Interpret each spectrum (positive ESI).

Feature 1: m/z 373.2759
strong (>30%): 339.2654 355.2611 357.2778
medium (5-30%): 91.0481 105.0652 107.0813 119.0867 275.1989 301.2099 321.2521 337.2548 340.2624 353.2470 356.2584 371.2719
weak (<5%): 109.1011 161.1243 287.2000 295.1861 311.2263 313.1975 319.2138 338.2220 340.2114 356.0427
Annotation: Losses from the precursor: 2 H2O to 337.2548. Ion C24H37O3+, likely [M+H]+ of C24H36O3; structure open. Eluted at 18.3 min.

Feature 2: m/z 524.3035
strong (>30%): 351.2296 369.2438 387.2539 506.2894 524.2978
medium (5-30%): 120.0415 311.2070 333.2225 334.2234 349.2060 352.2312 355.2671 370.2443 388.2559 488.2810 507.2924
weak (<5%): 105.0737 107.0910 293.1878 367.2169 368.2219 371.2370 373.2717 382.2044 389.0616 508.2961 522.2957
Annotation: Losses from the precursor: H2O to 506.2894, 2 H2O to 488.2810. Tentative composition C31H42NO6+. Eluted at 18.9 min.

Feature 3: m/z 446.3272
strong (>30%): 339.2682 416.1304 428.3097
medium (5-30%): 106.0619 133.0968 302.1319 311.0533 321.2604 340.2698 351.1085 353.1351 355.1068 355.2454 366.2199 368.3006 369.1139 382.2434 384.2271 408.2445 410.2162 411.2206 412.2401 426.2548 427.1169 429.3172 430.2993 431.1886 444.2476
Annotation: Tentative composition C27H44NO4+. Some main peaks are unassigned, so the spectrum may be mixed. Eluted at 18.9 min.

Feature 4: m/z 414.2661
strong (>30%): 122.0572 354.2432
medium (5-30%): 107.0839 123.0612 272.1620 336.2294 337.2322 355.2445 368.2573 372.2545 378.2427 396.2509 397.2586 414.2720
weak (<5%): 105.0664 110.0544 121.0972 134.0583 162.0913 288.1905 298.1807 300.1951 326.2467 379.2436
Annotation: Losses from the precursor: 2 H2O to 378.2427, C2H2O to 372.2545, C2H4O2 to 354.2432. Ion C25H36NO4+, likely [M+H]+ of C25H35NO4; structure open. Eluted at 18.8 min.
Candidates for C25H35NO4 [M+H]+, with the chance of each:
- C=C1C2CC3(C1O)C1CC4C5(C)CCC6COC5N(CC)C1C64C3CC2OC(C)=O (0.07)
- spongidine B, CC(=O)OCC1(C)CCCC2(C)C1CCC1(C)c3cc[n+](CC(=O)[O-])cc3CCC12 (0.04)
- none of these (0.89)

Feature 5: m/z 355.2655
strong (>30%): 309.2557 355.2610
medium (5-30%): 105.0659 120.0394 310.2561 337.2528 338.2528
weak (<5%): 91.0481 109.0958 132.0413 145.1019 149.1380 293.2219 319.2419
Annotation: Losses from the precursor: H2O to 337.2528. Ion C24H35O2+, likely [M+H]+ of C24H34O2; structure open. Eluted at 18.7 min.

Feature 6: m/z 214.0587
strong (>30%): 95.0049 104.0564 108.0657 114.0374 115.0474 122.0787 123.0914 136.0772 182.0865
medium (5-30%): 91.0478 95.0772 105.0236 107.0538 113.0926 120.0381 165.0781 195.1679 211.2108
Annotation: Fragments with one fitting formula: 108.0657 C3H10NO3+. Eluted at 18.5 min.

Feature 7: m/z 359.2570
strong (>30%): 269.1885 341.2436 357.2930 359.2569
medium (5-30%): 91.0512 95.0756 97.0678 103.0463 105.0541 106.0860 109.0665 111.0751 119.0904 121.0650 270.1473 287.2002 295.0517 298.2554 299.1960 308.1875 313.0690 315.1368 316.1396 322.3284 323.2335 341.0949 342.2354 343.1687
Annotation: Losses from the precursor: H2O to 341.2436, 2 H2O to 323.2335. Fragments with one fitting formula: 106.0860 C4H12NO2+, 105.0541 C4H9O3+. Eluted at 18.4 min.

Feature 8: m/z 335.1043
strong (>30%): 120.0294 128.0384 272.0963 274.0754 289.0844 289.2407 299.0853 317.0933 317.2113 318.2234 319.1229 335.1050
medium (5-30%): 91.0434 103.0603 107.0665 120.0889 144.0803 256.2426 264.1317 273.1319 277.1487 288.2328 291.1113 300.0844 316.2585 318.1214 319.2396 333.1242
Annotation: Losses from the precursor: H2O to 317.0933. Candidate ion formulas, none certain: C16H16FN2O5+, score 0.31. Eluted at 18.9 min.

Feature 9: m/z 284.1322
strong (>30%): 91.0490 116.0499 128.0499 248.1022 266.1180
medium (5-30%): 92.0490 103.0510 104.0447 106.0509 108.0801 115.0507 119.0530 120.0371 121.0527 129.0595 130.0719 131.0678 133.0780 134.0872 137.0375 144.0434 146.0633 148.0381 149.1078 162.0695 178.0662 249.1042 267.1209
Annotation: Not annotated. Eluted at 18.4 min.

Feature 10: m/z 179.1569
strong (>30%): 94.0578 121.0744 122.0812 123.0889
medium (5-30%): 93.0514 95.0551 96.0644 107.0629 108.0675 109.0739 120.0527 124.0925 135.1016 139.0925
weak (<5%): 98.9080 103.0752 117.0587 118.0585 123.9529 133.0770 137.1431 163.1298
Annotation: No annotation. Eluted at 18.3 min.

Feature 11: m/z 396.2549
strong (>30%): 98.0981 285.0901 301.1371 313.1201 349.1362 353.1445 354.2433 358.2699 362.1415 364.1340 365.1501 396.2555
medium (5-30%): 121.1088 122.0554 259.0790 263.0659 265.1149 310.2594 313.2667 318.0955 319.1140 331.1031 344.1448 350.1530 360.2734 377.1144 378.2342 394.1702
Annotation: Losses from the precursor: C2H2O to 354.2433. Tentative composition C25H34NO3+. This ion alone may not settle the call. Some main peaks are unassigned, so the spectrum may be mixed. Eluted at 18.8 min.

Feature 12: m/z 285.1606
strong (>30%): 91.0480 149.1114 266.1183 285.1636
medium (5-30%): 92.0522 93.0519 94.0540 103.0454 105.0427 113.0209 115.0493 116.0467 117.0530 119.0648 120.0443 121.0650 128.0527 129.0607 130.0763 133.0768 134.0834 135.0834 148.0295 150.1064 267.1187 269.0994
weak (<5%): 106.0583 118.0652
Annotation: Fragments with one fitting formula: 118.0652 C8H8N+, 115.0493 C4H7N2O2+. Eluted at 18.5 min.

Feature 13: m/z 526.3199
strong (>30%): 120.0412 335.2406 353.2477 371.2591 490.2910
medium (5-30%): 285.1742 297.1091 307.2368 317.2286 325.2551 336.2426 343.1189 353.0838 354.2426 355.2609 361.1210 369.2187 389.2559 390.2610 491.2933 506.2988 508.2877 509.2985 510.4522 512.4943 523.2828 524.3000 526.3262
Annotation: Tentative composition C31H44NO6+. Eluted at 18.5 min.

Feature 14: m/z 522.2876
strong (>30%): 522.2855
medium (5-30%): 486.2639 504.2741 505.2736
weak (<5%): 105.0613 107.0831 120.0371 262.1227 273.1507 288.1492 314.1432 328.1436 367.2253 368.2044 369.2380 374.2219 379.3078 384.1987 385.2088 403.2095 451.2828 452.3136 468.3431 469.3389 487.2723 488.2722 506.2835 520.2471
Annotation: Losses from the precursor: H2O to 504.2741, 2 H2O to 486.2639. Tentative composition C26H45NNaO6S+. Eluted at 18.4 min.

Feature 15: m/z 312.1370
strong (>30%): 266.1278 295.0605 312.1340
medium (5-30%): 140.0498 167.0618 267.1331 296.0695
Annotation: Tentative composition C17H18N3O3+. The call may need more than this one scan. Eluted at 18.4 min.

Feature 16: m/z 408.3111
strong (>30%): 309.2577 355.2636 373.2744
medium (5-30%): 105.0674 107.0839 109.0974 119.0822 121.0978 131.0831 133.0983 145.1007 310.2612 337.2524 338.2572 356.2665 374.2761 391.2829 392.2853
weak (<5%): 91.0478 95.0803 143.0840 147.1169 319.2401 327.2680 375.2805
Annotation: Losses from the precursor: NH3 to 391.2829, H2O + NH3 to 373.2744. [M+NH4]+ of C24H38O4; best candidate, uncertain: 12-Ketolithocholic acid, CC(CCC(=O)O)C1CCC2C3CCC4CC(O)CCC4(C)C3CC(=O)C12C. Eluted at 18.7 min.
Candidates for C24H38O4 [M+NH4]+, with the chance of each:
- 12-Ketolithocholic acid, CC(CCC(=O)O)C1CCC2C3CCC4CC(O)CCC4(C)C3CC(=O)C12C (0.56)
- 7beta-Hydroxy-12-oxo-5beta-cholan-24-oic Acid, CC(CCC(=O)O)C1CCC2C3C(O)CC4CCCCC4(C)C3CC(=O)C12C (0.07)
- 3a,7k-chenodeoxy-cholic-acid, CC(CCC(=O)O)C1CCC2C3C(=O)CC4CC(O)CCC4(C)C3CCC12C (0.06)
- none of these (0.31)

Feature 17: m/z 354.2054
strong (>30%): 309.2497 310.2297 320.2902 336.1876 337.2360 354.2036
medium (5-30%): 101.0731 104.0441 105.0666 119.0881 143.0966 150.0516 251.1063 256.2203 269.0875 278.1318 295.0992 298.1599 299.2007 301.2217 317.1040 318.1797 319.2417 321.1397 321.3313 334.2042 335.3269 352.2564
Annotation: No confident match or formula. Eluted at 18.6 min.

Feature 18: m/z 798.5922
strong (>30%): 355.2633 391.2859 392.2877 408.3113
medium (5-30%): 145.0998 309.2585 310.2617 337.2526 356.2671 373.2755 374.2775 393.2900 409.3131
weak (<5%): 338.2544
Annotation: Tentatively 12-Ketolithocholic acid, CC(CCC(=O)O)C1CCC2C3CCC4CC(O)CCC4(C)C3CC(=O)C12C or a related isomer (C24H38O4, [2M+NH4]+). This ion alone may not settle the call. Eluted at 18.7 min.

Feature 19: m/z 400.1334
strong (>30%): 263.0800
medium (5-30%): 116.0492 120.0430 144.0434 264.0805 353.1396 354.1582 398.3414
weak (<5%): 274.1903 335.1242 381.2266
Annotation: Fragments with one fitting formula: 116.0492 C8H6N+. Candidate ion formulas, none certain: C20H22N3O4S+, score 0.31. Eluted at 18.8 min.

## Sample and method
Organism or sample type: Bacillus velezensis
Mass spectrometer: micrOTOF-Q II
Preparation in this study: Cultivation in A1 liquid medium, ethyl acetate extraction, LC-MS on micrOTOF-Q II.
Medium: A1 liquid medium
Extract: ethyl acetate
Material: culture extract
Data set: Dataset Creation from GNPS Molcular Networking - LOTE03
Tags: Marine, Bacteria
